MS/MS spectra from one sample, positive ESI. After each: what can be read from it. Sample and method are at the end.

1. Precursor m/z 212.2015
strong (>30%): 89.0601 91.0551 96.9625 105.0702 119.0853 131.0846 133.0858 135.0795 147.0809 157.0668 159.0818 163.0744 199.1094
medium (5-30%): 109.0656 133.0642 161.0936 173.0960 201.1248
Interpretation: No confident formula. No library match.

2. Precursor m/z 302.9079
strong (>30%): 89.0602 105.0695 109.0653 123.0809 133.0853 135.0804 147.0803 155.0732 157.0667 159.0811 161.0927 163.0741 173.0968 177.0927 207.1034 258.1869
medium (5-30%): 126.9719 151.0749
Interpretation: Small ions: 89.0602 C4H9O2+. Often a marker: 89.0602 (polyethylene glycol unit); isomers are possible. No confident formula. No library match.

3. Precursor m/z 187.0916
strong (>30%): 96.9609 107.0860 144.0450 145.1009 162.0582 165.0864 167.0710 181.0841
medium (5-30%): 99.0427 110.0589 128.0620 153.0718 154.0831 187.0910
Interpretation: Small ions: 107.0860 C8H11+. No confident formula. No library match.

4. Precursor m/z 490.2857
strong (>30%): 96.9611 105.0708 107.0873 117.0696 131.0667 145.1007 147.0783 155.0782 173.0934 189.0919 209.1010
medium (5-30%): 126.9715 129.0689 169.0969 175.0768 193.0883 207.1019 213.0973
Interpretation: Small ions: 117.0696 C9H9+, 105.0708 C8H9+. No confident formula. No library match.

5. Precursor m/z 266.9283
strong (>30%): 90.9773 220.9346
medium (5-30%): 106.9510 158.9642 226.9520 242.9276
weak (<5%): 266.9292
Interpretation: Likely inorganic or metal-containing ion.

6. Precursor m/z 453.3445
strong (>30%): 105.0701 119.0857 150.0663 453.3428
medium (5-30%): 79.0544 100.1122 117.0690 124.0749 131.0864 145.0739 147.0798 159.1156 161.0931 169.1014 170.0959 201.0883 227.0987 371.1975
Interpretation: Small ions: 169.1014 C13H13+, 131.0864 C10H11+, 119.0857 C9H11+, 105.0701 C8H9+, 100.1122 C6H14N+. Ranked ion formulas (unconfirmed): C24H45N4O4+, score 0.08. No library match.

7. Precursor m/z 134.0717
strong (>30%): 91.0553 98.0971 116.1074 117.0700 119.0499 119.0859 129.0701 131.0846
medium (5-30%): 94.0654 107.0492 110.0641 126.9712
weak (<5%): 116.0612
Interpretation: Ion formula probably C7H8N3+. Much of the strong signal is not assigned to this ion.

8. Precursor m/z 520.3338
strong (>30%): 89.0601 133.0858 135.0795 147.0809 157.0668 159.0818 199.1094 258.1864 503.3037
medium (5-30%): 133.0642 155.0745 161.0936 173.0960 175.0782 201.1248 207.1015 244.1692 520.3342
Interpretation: Ion formula probably C22H50NO12+.

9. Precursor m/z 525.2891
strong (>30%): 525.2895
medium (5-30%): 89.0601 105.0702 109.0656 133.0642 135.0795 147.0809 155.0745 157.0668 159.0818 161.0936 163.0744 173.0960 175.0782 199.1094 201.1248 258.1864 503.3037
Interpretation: Small ions: 109.0656 C7H9O+, 105.0702 C8H9+, 89.0601 C4H9O2+. Often a marker: 89.0601 (polyethylene glycol unit); isomers are possible. No confident formula. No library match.

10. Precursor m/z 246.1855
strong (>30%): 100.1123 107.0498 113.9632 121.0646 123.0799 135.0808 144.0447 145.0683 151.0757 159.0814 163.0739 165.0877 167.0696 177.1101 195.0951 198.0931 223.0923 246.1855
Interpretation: C16H24NO+; most likely C16H23NO as [M+H]+. No structure assigned. Much of the strong signal is not assigned to this ion.

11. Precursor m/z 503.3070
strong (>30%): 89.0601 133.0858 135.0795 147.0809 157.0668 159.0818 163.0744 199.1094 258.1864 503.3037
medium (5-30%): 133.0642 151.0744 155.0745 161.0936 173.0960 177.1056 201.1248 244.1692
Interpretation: Small ions: 89.0601 C4H9O2+. Often a marker: 89.0601 (polyethylene glycol unit); isomers are possible. No confident formula. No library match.

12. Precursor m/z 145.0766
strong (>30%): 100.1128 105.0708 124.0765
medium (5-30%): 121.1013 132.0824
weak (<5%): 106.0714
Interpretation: No confident formula. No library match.

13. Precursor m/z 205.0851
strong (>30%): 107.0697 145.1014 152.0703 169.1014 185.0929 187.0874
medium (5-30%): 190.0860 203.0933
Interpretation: Small ions: 145.1014 C11H13+. No confident formula. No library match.

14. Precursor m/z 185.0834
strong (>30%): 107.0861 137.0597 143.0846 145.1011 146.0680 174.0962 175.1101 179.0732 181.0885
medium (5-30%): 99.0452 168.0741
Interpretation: Small ions: 107.0861 C8H11+, 99.0452 C5H7O2+. No confident formula. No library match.

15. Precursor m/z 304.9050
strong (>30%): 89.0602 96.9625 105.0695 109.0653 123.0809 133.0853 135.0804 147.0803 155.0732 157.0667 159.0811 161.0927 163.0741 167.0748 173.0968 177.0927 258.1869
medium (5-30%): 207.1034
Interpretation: Small ions: 89.0602 C4H9O2+. Often a marker: 89.0602 (polyethylene glycol unit); isomers are possible. No confident formula. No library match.

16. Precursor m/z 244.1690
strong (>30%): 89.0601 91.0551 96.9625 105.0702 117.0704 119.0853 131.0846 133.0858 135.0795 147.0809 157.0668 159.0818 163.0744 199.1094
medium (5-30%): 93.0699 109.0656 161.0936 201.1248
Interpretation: Small ions: 119.0853 C9H11+, 117.0704 C9H9+, 109.0656 C7H9O+, 105.0702 C8H9+, 91.0551 C7H7+. Often a marker: 91.0551 (benzyl or tropylium); isomers are possible. No confident formula. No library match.

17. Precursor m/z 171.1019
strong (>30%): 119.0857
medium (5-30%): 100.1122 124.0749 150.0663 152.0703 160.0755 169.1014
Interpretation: Ion formula probably C9H15O3+.

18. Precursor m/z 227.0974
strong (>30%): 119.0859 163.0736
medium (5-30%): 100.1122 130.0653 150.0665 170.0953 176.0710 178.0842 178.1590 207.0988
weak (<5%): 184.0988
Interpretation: Small ions: 100.1122 C6H14N+. Ranked ion formulas (unconfirmed): C9H15N4OS+, score 0.10. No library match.

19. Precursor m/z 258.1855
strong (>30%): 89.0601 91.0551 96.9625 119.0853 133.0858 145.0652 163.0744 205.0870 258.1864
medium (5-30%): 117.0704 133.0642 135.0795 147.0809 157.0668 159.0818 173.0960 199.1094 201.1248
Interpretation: C17H24NO+; most likely C17H23NO as [M+H]+. No structure assigned. Much of the strong signal is not assigned to this ion.

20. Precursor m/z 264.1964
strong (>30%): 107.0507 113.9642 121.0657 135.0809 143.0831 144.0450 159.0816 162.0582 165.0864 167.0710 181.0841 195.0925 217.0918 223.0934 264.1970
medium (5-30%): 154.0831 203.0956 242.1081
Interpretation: C16H26NO2+; most likely C16H25NO2 as [M+H]+. No structure assigned. Much of the strong signal is not assigned to this ion.

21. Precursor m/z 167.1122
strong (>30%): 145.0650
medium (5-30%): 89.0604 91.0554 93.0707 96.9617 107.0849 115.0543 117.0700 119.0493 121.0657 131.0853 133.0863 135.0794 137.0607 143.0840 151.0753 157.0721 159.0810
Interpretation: No confident formula. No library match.

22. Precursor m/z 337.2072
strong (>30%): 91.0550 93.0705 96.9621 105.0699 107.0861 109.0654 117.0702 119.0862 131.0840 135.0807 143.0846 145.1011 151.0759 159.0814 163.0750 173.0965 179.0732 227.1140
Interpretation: Small ions: 119.0862 C9H11+, 117.0702 C9H9+, 105.0699 C8H9+, 93.0705 C7H9+, 91.0550 C7H7+. Often a marker: 91.0550 (benzyl or tropylium); isomers are possible. No confident formula. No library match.

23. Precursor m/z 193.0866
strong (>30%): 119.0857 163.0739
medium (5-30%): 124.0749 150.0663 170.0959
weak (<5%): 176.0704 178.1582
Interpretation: Precursor loses C2H2O3 to 119.0857. Ion formula probably C11H13O3+.

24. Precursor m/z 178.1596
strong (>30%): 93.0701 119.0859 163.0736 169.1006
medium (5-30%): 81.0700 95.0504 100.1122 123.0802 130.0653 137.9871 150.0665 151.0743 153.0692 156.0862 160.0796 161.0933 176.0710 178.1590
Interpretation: Precursor loses C3H9N to 119.0859, C6H6 to 100.1122. C12H20N+; most likely C12H19N as [M+H]+. No structure assigned. Much of the strong signal is not assigned to this ion.

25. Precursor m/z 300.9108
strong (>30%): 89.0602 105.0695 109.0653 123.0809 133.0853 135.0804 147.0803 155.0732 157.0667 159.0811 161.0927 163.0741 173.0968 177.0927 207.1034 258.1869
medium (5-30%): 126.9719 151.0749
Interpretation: Small ions: 89.0602 C4H9O2+. Often a marker: 89.0602 (polyethylene glycol unit); isomers are possible. No confident formula. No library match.
